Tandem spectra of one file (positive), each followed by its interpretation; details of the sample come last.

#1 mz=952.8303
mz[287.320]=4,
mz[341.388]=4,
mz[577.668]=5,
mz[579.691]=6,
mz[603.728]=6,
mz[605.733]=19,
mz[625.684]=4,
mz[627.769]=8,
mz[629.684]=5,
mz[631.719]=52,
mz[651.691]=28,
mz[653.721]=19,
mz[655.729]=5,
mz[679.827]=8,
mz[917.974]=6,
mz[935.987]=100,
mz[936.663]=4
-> Best ion formula, uncertain: C61H110NO6+. RT = 4288 s

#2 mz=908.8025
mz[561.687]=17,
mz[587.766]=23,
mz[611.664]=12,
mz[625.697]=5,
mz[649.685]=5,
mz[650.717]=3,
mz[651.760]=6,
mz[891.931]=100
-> Ion formula C59H106NO5+; adduct and structure open. Another ion of the same compound would help confirm this. Some main peaks are unassigned, so the spectrum may be mixed. RT = 4272 s

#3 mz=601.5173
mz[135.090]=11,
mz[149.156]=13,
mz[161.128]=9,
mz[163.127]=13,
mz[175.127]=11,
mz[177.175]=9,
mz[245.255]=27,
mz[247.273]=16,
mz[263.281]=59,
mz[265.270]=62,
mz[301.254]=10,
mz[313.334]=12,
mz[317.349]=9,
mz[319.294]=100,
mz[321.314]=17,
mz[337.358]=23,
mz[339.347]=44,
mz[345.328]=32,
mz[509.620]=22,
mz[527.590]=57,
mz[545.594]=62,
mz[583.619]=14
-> Best ion formula, uncertain: C39H69O4+. A better scan would help confirm this. RT = 4254 s

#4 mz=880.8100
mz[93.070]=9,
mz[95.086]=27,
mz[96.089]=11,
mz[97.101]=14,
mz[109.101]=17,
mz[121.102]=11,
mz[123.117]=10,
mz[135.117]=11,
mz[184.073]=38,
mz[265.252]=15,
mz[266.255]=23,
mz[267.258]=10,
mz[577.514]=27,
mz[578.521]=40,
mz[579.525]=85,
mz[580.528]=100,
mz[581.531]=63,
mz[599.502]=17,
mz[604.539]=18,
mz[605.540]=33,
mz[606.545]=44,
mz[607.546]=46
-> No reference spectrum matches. Formula: undetermined. Fragments with one fitting formula: 135.117 C10H15+, 123.117 C9H15+, 121.102 C9H13+, 109.101 C8H13+, 97.101 C7H13+, 95.086 C7H11+, 93.070 C7H9+. RT = 4280 s

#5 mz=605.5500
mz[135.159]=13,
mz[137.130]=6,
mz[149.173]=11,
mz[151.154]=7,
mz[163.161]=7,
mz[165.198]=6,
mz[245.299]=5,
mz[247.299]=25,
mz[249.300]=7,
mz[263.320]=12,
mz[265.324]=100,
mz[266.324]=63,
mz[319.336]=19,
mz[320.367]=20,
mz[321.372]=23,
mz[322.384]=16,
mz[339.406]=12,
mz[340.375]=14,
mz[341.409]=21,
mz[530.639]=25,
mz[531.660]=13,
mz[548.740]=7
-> Ion formula C39H73O4+; adduct and structure open. A better scan would help confirm this. RT = 4290 s

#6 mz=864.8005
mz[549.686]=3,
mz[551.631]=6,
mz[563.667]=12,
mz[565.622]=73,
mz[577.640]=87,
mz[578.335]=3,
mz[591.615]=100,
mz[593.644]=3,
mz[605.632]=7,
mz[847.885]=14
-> Ion formula C54H106NO6+; adduct and structure open. A better scan would help confirm this. RT = 4296 s

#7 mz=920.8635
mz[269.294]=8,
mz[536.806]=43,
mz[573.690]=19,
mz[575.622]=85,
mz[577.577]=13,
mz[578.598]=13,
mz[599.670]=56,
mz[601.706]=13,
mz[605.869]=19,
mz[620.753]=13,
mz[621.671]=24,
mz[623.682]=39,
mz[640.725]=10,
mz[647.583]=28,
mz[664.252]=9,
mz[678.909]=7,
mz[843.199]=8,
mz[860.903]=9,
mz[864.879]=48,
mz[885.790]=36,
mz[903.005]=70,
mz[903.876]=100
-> Best ion formula, uncertain: C58H114NO6+. RT = 4276 s

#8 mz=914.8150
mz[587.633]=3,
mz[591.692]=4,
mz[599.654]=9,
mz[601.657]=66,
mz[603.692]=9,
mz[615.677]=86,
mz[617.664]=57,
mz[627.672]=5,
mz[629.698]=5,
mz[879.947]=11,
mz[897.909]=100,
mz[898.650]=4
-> Ion formula C58H108NO6+; adduct and structure open. Likely class: Glycerolipids. A better scan would help confirm this. RT = 4270 s.
Peaks:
  m/z 629.698 C45H89+
  m/z 617.664 C43H85O+
  m/z 615.677 C44H87+
  m/z 599.654 C43H83+

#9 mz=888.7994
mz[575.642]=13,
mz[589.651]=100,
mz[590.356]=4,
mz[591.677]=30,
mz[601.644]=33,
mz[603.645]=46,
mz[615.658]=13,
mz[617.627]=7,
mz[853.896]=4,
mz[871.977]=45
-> Best ion formula, uncertain: C56H106NO6+. RT = 4262 s.
Peaks:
  m/z 617.627 C42H81O2+
  m/z 603.645 C42H83O+
  m/z 591.677 C42H87+

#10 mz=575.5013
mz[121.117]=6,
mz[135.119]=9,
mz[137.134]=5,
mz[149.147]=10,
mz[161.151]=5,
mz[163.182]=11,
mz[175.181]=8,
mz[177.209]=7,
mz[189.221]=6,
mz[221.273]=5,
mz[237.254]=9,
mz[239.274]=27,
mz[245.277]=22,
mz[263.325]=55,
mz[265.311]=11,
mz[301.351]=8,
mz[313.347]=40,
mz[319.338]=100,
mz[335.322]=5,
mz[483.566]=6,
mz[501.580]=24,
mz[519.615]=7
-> C37H67O4+; most likely C37H68O5 as [M+H-H2O]+. No structure assigned. Likely class: Glycerolipids. A better scan would help confirm this. RT = 4245 s.
Peaks:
  m/z 319.338 C23H43+
  m/z 313.347 C21H45O+
  m/z 239.274 C17H35+

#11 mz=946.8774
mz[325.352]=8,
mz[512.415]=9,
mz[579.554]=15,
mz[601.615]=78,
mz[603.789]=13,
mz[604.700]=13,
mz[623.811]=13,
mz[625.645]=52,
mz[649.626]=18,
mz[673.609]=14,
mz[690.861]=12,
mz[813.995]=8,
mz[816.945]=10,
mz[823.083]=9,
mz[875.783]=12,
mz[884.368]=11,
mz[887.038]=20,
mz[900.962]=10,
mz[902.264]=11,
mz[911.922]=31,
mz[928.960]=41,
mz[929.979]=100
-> Ion formula C60H116NO6+; adduct and structure open. RT = 4279 s

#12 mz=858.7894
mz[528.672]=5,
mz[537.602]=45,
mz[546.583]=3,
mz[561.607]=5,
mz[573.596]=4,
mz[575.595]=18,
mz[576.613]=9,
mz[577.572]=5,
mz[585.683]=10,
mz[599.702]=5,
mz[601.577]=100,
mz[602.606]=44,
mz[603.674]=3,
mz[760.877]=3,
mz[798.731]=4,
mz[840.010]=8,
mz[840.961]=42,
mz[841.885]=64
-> Best ion formula, uncertain: C55H104NO5+. RT = 4303 s

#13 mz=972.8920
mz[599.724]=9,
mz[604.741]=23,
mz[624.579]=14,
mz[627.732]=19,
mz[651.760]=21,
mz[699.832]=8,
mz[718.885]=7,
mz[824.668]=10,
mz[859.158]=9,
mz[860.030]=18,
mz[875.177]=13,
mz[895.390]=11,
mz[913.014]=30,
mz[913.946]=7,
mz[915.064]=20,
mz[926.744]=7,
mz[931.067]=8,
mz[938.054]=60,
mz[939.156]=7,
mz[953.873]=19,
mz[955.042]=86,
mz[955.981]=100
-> Best ion formula, uncertain: C62H118NO6+. RT = 4286 s

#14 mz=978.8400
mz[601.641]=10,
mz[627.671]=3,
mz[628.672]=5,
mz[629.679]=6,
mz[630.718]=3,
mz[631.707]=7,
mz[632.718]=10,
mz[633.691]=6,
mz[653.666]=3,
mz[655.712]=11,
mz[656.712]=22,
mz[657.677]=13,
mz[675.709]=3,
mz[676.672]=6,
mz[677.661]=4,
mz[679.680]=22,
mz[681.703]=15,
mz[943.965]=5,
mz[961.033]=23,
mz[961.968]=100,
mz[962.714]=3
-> Ion formula C63H112NO6+; adduct and structure open. A better scan would help confirm this. Some main peaks are unassigned, so the spectrum may be mixed. RT = 4268 s

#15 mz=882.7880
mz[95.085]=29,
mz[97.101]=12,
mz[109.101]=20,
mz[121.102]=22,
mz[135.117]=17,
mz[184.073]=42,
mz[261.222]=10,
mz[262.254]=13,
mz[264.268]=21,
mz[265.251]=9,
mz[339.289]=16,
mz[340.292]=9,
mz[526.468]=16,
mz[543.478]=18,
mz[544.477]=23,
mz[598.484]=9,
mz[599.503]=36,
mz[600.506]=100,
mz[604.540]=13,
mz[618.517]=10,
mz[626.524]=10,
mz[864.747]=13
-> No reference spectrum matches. Formula: undetermined. Fragments with one fitting formula: 135.117 C10H15+, 121.102 C9H13+, 109.101 C8H13+, 97.101 C7H13+, 95.085 C7H11+. RT = 4271 s

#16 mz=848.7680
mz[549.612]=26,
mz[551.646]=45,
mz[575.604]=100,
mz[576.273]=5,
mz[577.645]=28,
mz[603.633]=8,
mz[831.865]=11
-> Best ion formula, uncertain: C53H102NO6+. RT = 4259 s

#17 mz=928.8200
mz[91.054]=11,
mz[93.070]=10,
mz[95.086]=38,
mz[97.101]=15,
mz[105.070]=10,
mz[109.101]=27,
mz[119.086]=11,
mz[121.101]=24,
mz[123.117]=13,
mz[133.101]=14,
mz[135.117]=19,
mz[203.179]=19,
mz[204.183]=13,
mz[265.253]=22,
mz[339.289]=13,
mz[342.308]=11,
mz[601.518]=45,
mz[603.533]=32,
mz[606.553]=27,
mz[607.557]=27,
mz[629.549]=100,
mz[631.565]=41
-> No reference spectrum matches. Formula: undetermined. Fragments with one fitting formula: 135.117 C10H15+, 133.101 C10H13+, 123.117 C9H15+, 121.101 C9H13+, 119.086 C9H11+, 109.101 C8H13+, 105.070 C8H9+, 97.101 C7H13+, 95.086 C7H11+, 93.070 C7H9+, 91.054 C7H7+. RT = 4285 s

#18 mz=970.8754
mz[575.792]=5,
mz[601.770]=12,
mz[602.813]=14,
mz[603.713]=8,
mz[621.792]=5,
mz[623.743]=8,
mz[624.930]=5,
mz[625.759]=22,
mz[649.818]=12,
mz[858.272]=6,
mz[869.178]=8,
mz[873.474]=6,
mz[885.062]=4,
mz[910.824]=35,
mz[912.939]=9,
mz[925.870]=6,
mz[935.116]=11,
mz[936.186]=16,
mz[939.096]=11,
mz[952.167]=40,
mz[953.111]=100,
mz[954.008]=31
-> Best ion formula, uncertain: C62H116NO6+. RT = 4246 s

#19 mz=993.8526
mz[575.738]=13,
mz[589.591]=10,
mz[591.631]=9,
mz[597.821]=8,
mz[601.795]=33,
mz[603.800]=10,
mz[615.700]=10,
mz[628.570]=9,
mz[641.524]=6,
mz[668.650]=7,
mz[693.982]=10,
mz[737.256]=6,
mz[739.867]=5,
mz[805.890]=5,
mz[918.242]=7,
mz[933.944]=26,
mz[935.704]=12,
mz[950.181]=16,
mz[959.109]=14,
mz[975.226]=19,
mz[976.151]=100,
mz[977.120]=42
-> Best ion formula, uncertain: C63H113N2O6+. Another ion of the same compound would help confirm this. RT = 4269 s

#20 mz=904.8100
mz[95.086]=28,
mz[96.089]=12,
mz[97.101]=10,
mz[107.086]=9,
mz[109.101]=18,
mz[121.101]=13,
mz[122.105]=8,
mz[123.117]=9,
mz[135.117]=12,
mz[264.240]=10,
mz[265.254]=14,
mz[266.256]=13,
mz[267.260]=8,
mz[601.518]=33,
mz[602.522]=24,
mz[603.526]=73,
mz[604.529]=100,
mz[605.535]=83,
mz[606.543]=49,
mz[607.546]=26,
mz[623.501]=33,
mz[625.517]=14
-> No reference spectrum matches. Formula: undetermined. Fragments with one fitting formula: 135.117 C10H15+, 123.117 C9H15+, 109.101 C8H13+, 107.086 C8H11+, 97.101 C7H13+, 95.086 C7H11+. RT = 4247 s

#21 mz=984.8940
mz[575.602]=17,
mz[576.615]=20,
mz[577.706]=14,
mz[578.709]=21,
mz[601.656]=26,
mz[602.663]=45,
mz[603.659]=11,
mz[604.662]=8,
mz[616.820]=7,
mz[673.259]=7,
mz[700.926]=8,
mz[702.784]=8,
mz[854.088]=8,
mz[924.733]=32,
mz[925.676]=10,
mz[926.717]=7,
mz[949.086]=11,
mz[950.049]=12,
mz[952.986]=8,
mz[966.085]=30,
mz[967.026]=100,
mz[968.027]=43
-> Best ion formula, uncertain: C63H118NO6+. RT = 4253 s

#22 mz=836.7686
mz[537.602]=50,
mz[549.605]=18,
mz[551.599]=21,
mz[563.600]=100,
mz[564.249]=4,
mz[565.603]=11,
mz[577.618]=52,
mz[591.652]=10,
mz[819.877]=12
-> Ion formula C52H102NO6+; adduct and structure open. Likely class: Glycerolipids. A better scan would help confirm this. RT = 4252 s

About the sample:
Species: Mus musculus; MERS coronavirus
Acquired on: LTQ Orbitrap Velos
Material: lung
Time: day 2
Method: lipidomics LC-MS/MS positive mode, LTQ Orbitrap Velos, HSS T3
Dose: 5x10^4 pfu
Treatment: icMERS-CoV MA1 infection, 5x10^4 pfu
Strain: C57BL/6J-hDPP4
Title: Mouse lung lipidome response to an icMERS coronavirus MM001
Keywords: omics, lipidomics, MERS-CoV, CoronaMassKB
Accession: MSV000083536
